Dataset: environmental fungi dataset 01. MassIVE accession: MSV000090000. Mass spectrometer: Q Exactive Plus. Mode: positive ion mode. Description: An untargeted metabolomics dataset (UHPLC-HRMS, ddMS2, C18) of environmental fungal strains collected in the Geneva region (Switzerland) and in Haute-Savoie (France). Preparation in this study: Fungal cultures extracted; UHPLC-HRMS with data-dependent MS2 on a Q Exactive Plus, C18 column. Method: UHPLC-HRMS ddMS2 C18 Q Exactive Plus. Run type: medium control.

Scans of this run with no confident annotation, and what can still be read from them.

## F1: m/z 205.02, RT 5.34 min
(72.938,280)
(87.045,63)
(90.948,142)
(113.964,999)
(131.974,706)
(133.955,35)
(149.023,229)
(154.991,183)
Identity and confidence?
Reads as inorganic or metal-containing ion. (p = 0.80)

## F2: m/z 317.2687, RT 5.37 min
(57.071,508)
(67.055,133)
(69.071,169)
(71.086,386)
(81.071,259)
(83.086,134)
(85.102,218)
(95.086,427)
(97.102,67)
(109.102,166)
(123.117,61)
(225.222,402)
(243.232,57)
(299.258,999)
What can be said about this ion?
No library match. No formula scored well.

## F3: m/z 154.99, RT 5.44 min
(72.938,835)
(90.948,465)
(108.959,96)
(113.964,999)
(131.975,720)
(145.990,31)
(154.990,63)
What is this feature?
Reads as inorganic or metal-containing ion. (p = 0.80)

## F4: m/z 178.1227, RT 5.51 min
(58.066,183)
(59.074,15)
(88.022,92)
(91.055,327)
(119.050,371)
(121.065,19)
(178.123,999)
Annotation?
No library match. No formula scored well.

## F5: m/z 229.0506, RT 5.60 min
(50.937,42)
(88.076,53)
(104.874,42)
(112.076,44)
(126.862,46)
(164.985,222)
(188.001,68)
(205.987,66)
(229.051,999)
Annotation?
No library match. No formula scored well.

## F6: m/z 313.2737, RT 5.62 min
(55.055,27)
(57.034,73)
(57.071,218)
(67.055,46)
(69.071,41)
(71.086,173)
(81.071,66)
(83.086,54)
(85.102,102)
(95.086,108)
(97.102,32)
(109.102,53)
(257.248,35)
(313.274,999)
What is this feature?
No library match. No formula scored well.

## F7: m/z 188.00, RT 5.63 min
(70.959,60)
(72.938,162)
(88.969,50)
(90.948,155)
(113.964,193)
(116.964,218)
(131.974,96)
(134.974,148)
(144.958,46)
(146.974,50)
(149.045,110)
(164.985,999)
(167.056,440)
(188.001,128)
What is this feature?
Reads as inorganic or metal-containing ion. (p = 0.80)

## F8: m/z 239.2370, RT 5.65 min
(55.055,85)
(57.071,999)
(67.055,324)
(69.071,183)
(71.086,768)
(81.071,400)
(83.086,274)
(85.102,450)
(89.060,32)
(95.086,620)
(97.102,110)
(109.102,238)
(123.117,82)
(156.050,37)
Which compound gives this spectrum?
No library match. No formula scored well.
